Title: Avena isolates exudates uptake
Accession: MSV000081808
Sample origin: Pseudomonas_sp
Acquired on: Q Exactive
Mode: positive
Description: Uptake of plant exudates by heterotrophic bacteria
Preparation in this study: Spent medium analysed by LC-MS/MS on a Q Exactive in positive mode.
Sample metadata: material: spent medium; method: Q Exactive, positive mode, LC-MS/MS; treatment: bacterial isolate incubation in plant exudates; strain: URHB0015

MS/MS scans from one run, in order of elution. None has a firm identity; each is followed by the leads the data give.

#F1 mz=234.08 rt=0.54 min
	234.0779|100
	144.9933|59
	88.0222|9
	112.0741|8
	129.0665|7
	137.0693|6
Formula: undetermined. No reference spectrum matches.

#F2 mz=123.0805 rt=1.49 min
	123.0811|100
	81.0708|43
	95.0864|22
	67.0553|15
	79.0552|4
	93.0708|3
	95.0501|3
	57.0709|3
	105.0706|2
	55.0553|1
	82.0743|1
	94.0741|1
By mass alone: 95.0864 C7H11+, 95.0501 C6H7O+, 93.0708 C7H9+, 81.0708 C6H9+, 79.0552 C6H7+. Formula: undetermined. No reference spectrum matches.

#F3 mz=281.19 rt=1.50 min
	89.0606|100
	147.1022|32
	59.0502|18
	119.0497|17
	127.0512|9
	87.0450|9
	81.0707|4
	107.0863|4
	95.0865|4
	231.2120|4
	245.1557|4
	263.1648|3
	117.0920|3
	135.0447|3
By mass alone: 147.1022 C7H15O3+, 89.0606 C4H9O2+. Often a marker: 89.0606 (polyethylene glycol unit); isomers are possible. Formula: undetermined. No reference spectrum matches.

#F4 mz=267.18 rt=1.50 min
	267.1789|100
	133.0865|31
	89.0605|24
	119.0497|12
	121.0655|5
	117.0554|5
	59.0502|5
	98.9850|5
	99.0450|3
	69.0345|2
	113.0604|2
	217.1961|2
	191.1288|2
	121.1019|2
By mass alone: 133.0865 C6H13O3+, 121.1019 C9H13+, 121.0655 C8H9O+, 89.0605 C4H9O2+. Often a marker: 133.0865 (polyethylene glycol unit), 89.0605 (polyethylene glycol unit); isomers are possible. Formula: undetermined. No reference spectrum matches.

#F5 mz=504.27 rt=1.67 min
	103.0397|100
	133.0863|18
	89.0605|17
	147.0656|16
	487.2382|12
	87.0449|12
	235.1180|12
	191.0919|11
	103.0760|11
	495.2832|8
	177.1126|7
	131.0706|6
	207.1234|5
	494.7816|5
By mass alone: 133.0863 C6H13O3+, 131.0706 C6H11O3+, 103.0760 C5H11O2+, 103.0397 C4H7O3+, 89.0605 C4H9O2+, 87.0449 C4H7O2+. Often a marker: 133.0863 (polyethylene glycol unit), 89.0605 (polyethylene glycol unit); isomers are possible. Formula: undetermined. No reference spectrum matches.

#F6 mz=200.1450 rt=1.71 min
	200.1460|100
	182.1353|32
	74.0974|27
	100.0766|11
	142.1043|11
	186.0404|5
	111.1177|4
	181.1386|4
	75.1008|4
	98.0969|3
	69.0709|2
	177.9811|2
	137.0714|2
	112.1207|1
Formula: undetermined. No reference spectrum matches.

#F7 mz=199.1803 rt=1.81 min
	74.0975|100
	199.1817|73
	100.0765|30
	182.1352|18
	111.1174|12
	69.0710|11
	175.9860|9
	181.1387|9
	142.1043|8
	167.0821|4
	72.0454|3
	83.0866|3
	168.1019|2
By mass alone: 111.1174 C8H15+, 100.0765 C5H10NO+. Formula: undetermined. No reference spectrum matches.

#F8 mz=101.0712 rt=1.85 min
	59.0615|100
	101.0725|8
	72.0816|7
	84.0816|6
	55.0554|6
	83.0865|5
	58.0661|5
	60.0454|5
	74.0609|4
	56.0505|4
Formula: undetermined. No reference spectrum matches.

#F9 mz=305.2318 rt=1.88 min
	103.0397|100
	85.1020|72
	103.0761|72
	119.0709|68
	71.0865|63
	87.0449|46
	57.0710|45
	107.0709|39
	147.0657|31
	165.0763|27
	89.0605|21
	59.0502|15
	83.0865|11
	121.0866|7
By mass alone: 121.0866 C5H13O3+, 119.0709 C5H11O3+, 107.0709 C4H11O3+, 103.0761 C5H11O2+, 103.0397 C4H7O3+, 89.0605 C4H9O2+, 87.0449 C4H7O2+, 85.1020 C6H13+, 83.0865 C6H11+. Often a marker: 89.0605 (polyethylene glycol unit); isomers are possible. Formula: undetermined. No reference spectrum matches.

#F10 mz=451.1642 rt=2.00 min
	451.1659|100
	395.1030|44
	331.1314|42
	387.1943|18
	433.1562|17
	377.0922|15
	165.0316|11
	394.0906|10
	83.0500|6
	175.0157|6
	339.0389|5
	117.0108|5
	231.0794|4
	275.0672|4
By mass alone: 83.0500 C5H7O+. Formula: undetermined. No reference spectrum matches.

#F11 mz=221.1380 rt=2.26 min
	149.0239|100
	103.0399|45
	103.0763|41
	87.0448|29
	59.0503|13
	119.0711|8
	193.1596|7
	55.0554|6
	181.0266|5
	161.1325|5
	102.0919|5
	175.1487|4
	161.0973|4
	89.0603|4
By mass alone: 119.0711 C5H11O3+, 103.0763 C5H11O2+, 103.0399 C4H7O3+, 87.0448 C4H7O2+. Formula: undetermined. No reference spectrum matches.

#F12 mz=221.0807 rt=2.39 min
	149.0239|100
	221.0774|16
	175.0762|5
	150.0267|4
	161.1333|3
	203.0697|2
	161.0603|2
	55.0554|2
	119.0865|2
Formula: undetermined. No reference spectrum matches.

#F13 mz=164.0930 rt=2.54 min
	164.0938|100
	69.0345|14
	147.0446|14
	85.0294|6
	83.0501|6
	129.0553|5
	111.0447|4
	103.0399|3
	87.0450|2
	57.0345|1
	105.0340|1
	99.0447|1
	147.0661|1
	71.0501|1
By mass alone: 103.0399 C4H7O3+, 87.0450 C4H7O2+. Formula: undetermined. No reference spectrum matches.

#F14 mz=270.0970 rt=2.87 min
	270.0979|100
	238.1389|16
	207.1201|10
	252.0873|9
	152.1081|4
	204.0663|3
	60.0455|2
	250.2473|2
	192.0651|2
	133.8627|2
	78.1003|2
By mass alone: 152.1081 C9H14NO+. Formula: undetermined. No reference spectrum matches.

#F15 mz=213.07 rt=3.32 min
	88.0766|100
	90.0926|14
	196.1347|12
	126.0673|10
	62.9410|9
By mass alone: 88.0766 C4H10NO+. Formula: undetermined. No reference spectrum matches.

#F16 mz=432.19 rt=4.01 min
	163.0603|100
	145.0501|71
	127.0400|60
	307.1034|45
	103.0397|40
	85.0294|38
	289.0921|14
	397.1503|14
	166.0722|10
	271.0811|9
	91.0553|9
By mass alone: 145.0501 C6H9O4+, 127.0400 C6H7O3+, 103.0397 C4H7O3+, 85.0294 C4H5O2+. Formula: undetermined. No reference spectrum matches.

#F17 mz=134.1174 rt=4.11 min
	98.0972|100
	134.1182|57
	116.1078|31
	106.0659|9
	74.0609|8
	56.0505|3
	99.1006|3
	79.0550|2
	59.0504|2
By mass alone: 116.1078 C6H14NO+, 74.0609 C3H8NO+. Formula: undetermined. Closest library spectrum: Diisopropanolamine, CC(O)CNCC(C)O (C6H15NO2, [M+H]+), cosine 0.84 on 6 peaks; too weak to name it.

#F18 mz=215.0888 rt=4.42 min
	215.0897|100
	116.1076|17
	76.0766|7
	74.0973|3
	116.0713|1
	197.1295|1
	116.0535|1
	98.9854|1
Formula: undetermined. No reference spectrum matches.

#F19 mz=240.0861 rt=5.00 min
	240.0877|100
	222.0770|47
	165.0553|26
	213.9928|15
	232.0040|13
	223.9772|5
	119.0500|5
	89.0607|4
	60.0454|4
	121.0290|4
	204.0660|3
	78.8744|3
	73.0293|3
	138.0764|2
By mass alone: 89.0607 C4H9O2+, 73.0293 C3H5O2+. Formula: undetermined. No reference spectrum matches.

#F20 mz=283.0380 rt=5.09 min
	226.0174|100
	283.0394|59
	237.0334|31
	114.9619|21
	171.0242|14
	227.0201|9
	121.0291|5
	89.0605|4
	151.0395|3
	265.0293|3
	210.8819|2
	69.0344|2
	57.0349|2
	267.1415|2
Formula: undetermined. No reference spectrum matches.

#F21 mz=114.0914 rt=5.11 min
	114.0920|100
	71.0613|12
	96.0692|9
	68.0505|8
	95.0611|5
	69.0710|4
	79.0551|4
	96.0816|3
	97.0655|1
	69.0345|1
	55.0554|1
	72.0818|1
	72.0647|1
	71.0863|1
By mass alone: 97.0655 C6H9O+, 96.0816 C6H10N+, 71.0863 C5H11+. Formula: undetermined. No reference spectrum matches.

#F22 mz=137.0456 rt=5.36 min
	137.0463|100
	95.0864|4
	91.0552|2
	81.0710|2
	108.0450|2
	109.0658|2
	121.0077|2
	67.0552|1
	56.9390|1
Formula: undetermined. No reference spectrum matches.

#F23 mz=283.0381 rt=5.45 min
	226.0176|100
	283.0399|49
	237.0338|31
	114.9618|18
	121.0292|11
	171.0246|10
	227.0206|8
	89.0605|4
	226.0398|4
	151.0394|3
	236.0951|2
Formula: undetermined. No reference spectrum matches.

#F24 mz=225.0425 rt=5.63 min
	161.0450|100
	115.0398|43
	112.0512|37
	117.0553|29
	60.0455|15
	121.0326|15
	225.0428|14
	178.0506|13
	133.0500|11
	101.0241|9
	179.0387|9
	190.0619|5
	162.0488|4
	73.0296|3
By mass alone: 161.0450 C6H9O5+, 133.0500 C5H9O4+, 117.0553 C5H9O3+, 115.0398 C5H7O3+, 101.0241 C4H5O3+. Formula: undetermined. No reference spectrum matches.

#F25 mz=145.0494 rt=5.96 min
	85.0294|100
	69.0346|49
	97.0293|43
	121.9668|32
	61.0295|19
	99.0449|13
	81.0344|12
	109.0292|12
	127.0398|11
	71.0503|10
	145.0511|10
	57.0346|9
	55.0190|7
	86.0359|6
By mass alone: 127.0398 C6H7O3+, 99.0449 C5H7O2+, 97.0293 C5H5O2+, 85.0294 C4H5O2+, 81.0344 C5H5O+. Formula: undetermined. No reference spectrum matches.

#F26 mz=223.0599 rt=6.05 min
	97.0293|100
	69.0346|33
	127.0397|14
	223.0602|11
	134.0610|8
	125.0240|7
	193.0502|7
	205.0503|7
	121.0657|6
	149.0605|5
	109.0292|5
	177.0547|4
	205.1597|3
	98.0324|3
By mass alone: 127.0397 C6H7O3+, 125.0240 C6H5O3+, 121.0657 C8H9O+, 97.0293 C5H5O2+. Formula: undetermined. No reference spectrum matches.

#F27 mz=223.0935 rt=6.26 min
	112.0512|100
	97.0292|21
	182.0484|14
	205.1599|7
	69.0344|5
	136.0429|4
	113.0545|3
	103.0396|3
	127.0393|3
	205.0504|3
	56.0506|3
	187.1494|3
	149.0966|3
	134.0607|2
Possibly a dimer of the ion at 112.0512. By mass alone: 112.0512 C4H6N3O+, 97.0292 C5H5O2+, 69.0344 C4H5O+. Formula: undetermined. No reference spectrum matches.

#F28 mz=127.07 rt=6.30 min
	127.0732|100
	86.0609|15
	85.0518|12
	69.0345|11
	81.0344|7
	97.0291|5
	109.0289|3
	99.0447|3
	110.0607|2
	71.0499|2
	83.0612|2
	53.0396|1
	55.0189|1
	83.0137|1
Formula: undetermined. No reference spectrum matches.

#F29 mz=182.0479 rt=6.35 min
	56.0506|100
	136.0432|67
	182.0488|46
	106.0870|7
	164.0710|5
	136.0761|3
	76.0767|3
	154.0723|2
By mass alone: 106.0870 C4H12NO2+. Formula: undetermined. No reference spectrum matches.
